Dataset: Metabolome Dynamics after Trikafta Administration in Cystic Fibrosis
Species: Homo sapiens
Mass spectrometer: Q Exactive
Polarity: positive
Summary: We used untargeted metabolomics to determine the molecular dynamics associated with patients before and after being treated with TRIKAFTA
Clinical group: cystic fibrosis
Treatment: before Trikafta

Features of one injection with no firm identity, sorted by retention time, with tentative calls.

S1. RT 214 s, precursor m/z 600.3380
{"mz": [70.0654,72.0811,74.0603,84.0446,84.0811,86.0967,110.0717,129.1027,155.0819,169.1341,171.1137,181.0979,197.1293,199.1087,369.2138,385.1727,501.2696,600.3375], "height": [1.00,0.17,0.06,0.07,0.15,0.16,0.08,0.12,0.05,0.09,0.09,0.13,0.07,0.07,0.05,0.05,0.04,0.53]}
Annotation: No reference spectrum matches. Tentative formulas, best first: C25H50N3O13+, score 0.18. By mass alone: 171.1137 C8H15N2O2+, 169.1341 C9H17N2O+, 129.1027 C6H13N2O+, 110.0717 C5H8N3+, 86.0967 C5H12N+, 84.0811 C5H10N+, 84.0446 C4H6NO+, 74.0603 C3H8NO+, 72.0811 C4H10N+, 70.0654 C4H8N+. Often a marker: 86.0967 (leucine or isoleucine immonium), 84.0811 (lysine or pipecolate immonium), 70.0654 (proline immonium); isomers are possible.

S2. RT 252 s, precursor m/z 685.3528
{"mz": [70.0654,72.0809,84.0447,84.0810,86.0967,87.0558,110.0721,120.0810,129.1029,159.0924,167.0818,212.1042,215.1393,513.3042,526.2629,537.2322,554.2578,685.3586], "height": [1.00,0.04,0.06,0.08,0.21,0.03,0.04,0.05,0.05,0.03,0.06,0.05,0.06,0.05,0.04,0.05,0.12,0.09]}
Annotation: Tentative composition C29H49N8O11+. Another ion of the same compound would help confirm this.
Peaks:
685.3586 = C29H49N8O11+ (precursor)
554.2578 = C23H36N7O9+
537.2322 = C23H33N6O9+
215.1393 = C10H19N2O3+
212.1042 = C9H14N3O3+
167.0818 = C8H11N2O2+
129.1029 = C6H13N2O+
120.0810 = C8H10N+
86.0967 = C5H12N+
84.0810 = C5H10N+
84.0447 = C4H6NO+
70.0654 = C4H8N+

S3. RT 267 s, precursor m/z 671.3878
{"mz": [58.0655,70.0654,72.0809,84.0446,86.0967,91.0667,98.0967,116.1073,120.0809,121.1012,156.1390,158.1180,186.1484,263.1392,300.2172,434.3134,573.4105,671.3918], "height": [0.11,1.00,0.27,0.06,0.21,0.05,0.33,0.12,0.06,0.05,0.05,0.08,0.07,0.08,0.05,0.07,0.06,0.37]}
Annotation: Tentative composition C33H51N8O7+. Another ion of the same compound would help confirm this.
Peaks:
671.3918 = C33H51N8O7+ (precursor)
300.2172 = C16H30NO4+
263.1392 = C14H19N2O3+
158.1180 = C8H16NO2+
156.1390 = C9H18NO+
121.1012 = C9H13+
120.0809 = C8H10N+
116.1073 = C6H14NO+
98.0967 = C6H12N+
86.0967 = C5H12N+
84.0446 = C4H6NO+
72.0809 = C4H10N+
70.0654 = C4H8N+
58.0655 = C3H8N+

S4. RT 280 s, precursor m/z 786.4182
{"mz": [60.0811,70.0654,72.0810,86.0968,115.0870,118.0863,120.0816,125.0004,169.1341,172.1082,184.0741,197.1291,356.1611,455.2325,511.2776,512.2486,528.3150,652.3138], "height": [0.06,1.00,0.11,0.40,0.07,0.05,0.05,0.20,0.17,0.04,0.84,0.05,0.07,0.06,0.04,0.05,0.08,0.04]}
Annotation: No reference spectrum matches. No confident formula. By mass alone: 169.1341 C9H17N2O+, 120.0816 C8H10N+, 118.0863 C5H12NO2+, 115.0870 C5H11N2O+, 86.0968 C5H12N+, 72.0810 C4H10N+, 70.0654 C4H8N+, 60.0811 C3H10N+. Often a marker: 70.0654 (proline immonium); isomers are possible.

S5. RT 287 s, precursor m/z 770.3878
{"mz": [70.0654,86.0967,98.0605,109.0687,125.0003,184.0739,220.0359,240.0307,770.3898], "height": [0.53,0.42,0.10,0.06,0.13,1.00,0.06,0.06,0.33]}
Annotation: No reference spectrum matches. No confident formula. By mass alone: 98.0605 C5H8NO+, 86.0967 C5H12N+, 70.0654 C4H8N+. Often a marker: 70.0654 (proline immonium); isomers are possible.

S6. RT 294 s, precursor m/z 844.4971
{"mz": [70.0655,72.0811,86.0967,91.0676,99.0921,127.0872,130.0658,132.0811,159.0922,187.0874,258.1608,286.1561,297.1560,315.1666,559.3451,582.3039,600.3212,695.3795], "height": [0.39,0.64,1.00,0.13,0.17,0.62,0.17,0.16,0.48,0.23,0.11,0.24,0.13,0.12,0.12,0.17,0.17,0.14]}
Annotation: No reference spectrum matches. No confident formula. By mass alone: 159.0922 C10H11N2+, 132.0811 C9H10N+, 130.0658 C9H8N+, 127.0872 C6H11N2O+, 99.0921 C5H11N2+, 86.0967 C5H12N+, 72.0811 C4H10N+, 70.0655 C4H8N+. Often a marker: 159.0922 (tryptophan immonium), 130.0658 (indole methylene), 86.0967 (leucine or isoleucine immonium); isomers are possible.

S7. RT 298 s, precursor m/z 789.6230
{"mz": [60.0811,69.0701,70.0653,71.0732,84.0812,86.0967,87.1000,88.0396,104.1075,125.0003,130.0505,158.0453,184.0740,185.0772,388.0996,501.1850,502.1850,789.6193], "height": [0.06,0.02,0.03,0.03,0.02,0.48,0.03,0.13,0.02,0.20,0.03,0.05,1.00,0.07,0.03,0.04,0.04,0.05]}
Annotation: Probably PC 36:1, C44H86NO8P, as [M+H]+. What was isolated is the M+1 isotope of that ion.

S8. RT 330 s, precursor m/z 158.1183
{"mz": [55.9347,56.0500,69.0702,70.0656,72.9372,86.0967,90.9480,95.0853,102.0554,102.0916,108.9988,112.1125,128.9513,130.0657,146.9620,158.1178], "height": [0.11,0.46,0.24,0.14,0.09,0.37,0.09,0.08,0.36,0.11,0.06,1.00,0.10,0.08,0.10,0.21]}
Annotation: C8H16NO2+; most likely C8H15NO2 as [M+H]+. No structure assigned.
Peaks:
158.1178 = C8H16NO2+ (precursor)
112.1125 = C7H14N+ (CH2O2 lost)
102.0916 = C5H12NO+ (C3H4O lost)
102.0554 = C4H8NO2+ (C4H8 lost)
95.0853 = C7H11+ (CH5NO2 lost)
86.0967 = C5H12N+ (C3H4O2 lost)
70.0656 = C4H8N+ (C4H8O2 lost)
69.0702 = C5H9+ (C3H7NO2 lost)
56.0500 = C3H6N+
Ranked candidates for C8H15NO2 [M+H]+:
2-(ethenylamino)-4-methylpentanoic acid, C=CNC(CC(C)C)C(=O)O (0.12)
2-methyl-4-(2-methylpropyl)-1,3-oxazolidin-5-one, CC(C)CC1NC(C)OC1=O (0.04)
something else (0.84)

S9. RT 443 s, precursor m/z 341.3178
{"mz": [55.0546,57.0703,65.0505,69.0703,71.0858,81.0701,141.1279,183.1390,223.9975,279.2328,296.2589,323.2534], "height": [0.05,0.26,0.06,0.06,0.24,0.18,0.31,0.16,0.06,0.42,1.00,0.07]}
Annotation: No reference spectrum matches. Tentative formulas, best first: C20H41N2O2+, score 0.80. The first would be C20H40N2O2 as [M+H]+. Assuming C20H41N2O2+: main product ions: 296.2589 C18H34NO2+, 183.1390 C11H19O2+, 141.1279 C9H17O+, 81.0701 C6H9+, 71.0858 C5H11+, 69.0703 C5H9+, 57.0703 C4H9+, 55.0546 C4H7+. Precursor loses C2H7N to 296.2589.

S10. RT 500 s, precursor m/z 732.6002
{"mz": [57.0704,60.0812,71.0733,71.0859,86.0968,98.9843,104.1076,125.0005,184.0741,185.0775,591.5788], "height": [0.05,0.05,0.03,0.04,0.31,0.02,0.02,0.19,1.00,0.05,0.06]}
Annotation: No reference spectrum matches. No confident formula. By mass alone: 86.0968 C5H12N+, 60.0812 C3H10N+.

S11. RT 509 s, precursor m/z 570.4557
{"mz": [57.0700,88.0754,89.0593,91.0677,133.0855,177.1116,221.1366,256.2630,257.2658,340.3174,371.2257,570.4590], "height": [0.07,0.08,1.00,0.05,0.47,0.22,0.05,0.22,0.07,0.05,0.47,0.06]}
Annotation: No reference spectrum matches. No confident formula. By mass alone: 89.0593 C4H9O2+, 88.0754 C4H10NO+, 57.0700 C4H9+. Often a marker: 89.0593 (polyethylene glycol unit); isomers are possible.

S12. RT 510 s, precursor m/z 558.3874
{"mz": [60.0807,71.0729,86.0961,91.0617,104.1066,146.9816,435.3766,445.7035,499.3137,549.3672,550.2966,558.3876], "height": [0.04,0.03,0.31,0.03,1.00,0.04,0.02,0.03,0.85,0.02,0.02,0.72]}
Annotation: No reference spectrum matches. No confident formula. Precursor loses C3H9N to 499.3137. By mass alone: 104.1066 C5H14NO+, 86.0961 C5H12N+. Often a marker: 104.1066 (choline), 86.0961 (leucine or isoleucine immonium); isomers are possible.

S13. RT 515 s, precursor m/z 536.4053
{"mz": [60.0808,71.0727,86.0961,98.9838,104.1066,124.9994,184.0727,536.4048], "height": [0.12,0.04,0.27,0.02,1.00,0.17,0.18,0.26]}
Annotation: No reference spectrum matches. No confident formula. By mass alone: 104.1066 C5H14NO+, 86.0961 C5H12N+, 60.0808 C3H10N+. Often a marker: 104.1066 (choline); isomers are possible.

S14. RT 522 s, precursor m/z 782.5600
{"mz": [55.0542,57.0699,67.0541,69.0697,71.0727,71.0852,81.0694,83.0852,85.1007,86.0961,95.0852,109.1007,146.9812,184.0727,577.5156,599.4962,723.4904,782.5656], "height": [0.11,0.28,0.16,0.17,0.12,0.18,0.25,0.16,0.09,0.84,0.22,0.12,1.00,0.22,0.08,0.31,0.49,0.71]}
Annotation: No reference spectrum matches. No confident formula. By mass alone: 95.0852 C7H11+, 86.0961 C5H12N+, 85.1007 C6H13+, 83.0852 C6H11+, 81.0694 C6H9+, 71.0852 C5H11+, 69.0697 C5H9+, 67.0541 C5H7+, 57.0699 C4H9+, 55.0542 C4H7+.

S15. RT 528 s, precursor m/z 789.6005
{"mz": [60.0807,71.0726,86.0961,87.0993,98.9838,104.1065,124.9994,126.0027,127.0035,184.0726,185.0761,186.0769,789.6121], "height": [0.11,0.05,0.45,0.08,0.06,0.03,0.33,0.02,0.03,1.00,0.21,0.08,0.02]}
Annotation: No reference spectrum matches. No confident formula. By mass alone: 86.0961 C5H12N+, 60.0807 C3H10N+.

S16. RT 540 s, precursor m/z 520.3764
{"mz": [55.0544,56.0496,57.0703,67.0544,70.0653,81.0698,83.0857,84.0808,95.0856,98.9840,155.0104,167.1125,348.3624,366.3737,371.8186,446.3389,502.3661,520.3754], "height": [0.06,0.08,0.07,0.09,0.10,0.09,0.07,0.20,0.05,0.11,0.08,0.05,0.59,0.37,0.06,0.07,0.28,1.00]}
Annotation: C27H55NO6P+; most likely C27H54NO6P as [M+H]+. No structure assigned. Likely class: Glycerophospholipids.
Peaks:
520.3754 = C27H55NO6P+ (precursor)
502.3661 = C27H53NO5P+ (H2O lost)
446.3389 = C24H49NO4P+ (C3H6O2 lost)
366.3737 = C24H48NO+
348.3624 = C24H46N+
155.0104 = C3H8O5P+
98.9840 = H4O4P+
95.0856 = C7H11+
84.0808 = C5H10N+
83.0857 = C6H11+
81.0698 = C6H9+
70.0653 = C4H8N+
67.0544 = C5H7+
57.0703 = C4H9+
56.0496 = C3H6N+
55.0544 = C4H7+

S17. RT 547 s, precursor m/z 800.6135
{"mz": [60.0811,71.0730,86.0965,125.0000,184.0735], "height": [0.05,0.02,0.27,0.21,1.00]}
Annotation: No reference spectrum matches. No confident formula. By mass alone: 86.0965 C5H12N+, 60.0811 C3H10N+.
